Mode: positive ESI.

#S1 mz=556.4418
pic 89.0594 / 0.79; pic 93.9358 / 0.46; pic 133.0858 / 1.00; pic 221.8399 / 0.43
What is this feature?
Ion C28H62NO9+, likely [M+NH4]+ of C28H58O9; structure open. Likely class: Organooxygen compounds. Eluted at 6.6 min. Collision energy 30.
Annotated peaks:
89.0594: C4H9O2+
133.0858: C6H13O3+
Chance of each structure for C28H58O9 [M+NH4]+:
Octaethylene glycol monododecyl ether, CCCCCCCCCCCCOCCOCCOCCOCCOCCOCCOCCOCCO 0.30
CCCCCCOCCOCCOCCOCCOCCOCCOCCOCCOCCCCCC 0.06
CCCCCCCOCCOCCOCCOCCOCCOCCOCCOCCOCCCCC 0.05
other 0.59

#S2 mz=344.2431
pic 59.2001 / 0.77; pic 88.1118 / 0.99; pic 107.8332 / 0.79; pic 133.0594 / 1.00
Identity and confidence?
Composition C18H34NO5+; not identified further. A better scan would help confirm this. Some main peaks are unassigned, so the spectrum may be mixed. The spectrum may be mixed. Eluted at 6.6 min. Collision energy 30.

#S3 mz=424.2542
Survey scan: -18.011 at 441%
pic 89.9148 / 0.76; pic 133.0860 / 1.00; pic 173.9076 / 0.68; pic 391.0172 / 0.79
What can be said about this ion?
Best ion formula, uncertain: C19H38NO9+. Another ion of the same compound would help confirm this. Some main peaks are unassigned, so the spectrum may be mixed. Eluted at 6.6 min. Collision energy 30.

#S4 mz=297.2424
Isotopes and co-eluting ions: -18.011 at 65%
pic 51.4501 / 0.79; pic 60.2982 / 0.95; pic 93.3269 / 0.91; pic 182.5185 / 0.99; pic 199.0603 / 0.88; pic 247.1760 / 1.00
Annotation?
Composition C18H33O3+; not identified further. A better scan would help confirm this. Some main peaks are unassigned, so the spectrum may be mixed. Eluted at 6.7 min. Collision energy 30.

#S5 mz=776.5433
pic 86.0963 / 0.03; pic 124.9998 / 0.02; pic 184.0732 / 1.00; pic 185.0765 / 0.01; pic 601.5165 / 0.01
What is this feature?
A weak lead: PS 35:1, C41H78NO10P, [M+H]+. The spectrum may be mixed. Eluted at 6.7 min. Collision energy 30.
Annotated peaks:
184.0732: C5H15NO4P+

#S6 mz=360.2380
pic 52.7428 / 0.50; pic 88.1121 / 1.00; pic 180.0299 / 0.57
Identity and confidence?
Best ion formula, uncertain: C18H34NO6+. A better scan would help confirm this. The spectrum may be mixed. Eluted at 6.7 min. Collision energy 30.

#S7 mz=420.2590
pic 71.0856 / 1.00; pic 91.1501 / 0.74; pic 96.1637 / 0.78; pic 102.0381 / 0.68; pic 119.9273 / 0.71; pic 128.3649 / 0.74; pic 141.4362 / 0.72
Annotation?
Best ion formula, uncertain: C20H38NO8+. A better scan would help confirm this. Some main peaks are unassigned, so the spectrum may be mixed. The spectrum may be mixed. Eluted at 6.6 min. Collision energy 30.

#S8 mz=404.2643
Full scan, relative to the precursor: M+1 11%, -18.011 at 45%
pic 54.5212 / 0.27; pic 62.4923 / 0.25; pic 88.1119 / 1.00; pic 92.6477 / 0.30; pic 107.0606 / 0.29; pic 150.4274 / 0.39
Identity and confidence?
Best ion formula, uncertain: C20H38NO7+. Another ion of the same compound would help confirm this. Some main peaks are unassigned, so the spectrum may be mixed. Eluted at 6.7 min. Collision energy 30.

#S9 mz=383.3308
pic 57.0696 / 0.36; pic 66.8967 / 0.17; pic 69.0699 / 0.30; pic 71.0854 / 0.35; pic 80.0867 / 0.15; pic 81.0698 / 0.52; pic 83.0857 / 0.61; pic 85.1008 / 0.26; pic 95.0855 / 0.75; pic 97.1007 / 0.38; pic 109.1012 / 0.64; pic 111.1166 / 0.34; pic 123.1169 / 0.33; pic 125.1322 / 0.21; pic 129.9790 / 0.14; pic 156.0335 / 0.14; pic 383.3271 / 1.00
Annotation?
Ranked ion formulas (unconfirmed): C27H43O+ (score 0.94, explains 83%). Assuming C27H43O+: fragments: 125.1322 C9H17+, 123.1169 C9H15+, 111.1166 C8H15+, 109.1012 C8H13+, 97.1007 C7H13+, 95.0855 C7H11+, 85.1008 C6H13+, 83.0857 C6H11+, 81.0698 C6H9+, 71.0854 C5H11+, 69.0699 C5H9+, 57.0696 C4H9+. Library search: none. The spectrum may be mixed. Eluted at 6.6 min. Collision energy 30.

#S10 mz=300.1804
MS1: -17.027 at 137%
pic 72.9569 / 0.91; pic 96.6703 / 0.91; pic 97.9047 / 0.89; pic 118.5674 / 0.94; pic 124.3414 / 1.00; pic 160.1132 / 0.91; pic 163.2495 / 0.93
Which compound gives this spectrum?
Best ion formula, uncertain: C15H26NO5+. Another ion of the same compound would help confirm this. Some main peaks are unassigned, so the spectrum may be mixed. Eluted at 6.7 min. Collision energy 30.

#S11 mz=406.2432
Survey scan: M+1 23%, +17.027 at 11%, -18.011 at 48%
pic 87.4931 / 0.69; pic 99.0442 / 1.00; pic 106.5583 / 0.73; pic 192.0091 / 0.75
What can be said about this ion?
Best ion formula, uncertain: C19H36NO8+. A better scan would help confirm this. Eluted at 6.7 min. Collision energy 30.

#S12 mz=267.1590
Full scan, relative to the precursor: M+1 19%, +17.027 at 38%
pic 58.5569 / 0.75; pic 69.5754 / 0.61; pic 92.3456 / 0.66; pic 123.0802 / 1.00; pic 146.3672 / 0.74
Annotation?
Composition C15H23O4+; not identified further. A better scan would help confirm this. Some main peaks are unassigned, so the spectrum may be mixed. Eluted at 6.7 min. Collision energy 30.

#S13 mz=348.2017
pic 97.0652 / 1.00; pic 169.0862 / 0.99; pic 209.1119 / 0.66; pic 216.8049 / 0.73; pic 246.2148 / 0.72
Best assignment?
Best ion formula, uncertain: C16H30NO7+. Another ion of the same compound would help confirm this. Some main peaks are unassigned, so the spectrum may be mixed. The spectrum may be mixed. Eluted at 6.7 min. Collision energy 30.

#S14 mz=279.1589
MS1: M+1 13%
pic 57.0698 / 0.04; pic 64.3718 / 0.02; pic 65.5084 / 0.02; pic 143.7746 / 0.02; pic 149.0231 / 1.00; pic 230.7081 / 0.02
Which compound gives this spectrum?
Composition C16H23O4+; not identified further. Likely class: Benzene and substituted derivatives. A better scan would help confirm this. Eluted at 6.6 min. Collision energy 30.
Annotated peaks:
149.0231: C8H5O3+
Chance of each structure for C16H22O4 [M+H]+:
Dibutyl phthalate, CCCCOC(=O)c1ccccc1C(=O)OCCCC 0.23
Diisobutyl phthalate, CC(C)COC(=O)c1ccccc1C(=O)OCC(C)C 0.11
Octyl hydrogen phthalate, CCCCCCCCOC(=O)c1ccccc1C(=O)O 0.08
other 0.58

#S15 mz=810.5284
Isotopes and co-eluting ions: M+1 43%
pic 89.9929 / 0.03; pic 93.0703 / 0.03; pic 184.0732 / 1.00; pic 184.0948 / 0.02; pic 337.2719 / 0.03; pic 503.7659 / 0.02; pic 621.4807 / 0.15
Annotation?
Ion C44H77NO10P+, likely [M+H]+ of C44H76NO10P; structure open. Likely class: Glycerophospholipids. Eluted at 6.7 min. Collision energy 30.
Annotated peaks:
184.0732: C5H15NO4P+

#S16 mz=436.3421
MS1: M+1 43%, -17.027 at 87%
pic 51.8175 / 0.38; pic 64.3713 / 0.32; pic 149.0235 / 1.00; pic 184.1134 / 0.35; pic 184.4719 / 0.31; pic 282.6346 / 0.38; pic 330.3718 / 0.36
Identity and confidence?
Best ion formula, uncertain: C26H46NO4+. Some main peaks are unassigned, so the spectrum may be mixed. Eluted at 6.6 min. Collision energy 30.

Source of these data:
Organism or sample type: Caenorhabditis elegans
Instrument: Thermo Orbitrap ID-X Tribrid
Study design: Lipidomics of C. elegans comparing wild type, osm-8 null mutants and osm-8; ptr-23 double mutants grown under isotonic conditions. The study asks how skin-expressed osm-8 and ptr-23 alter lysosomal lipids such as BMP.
Time: day 1 adult
Genotype: osm-8(dr170) mutant
Method: positive mode lipidomics, C18
Medium: NGM plates with OP50, 51 mM NaCl
Material: whole worms (day 1 adults)
Title: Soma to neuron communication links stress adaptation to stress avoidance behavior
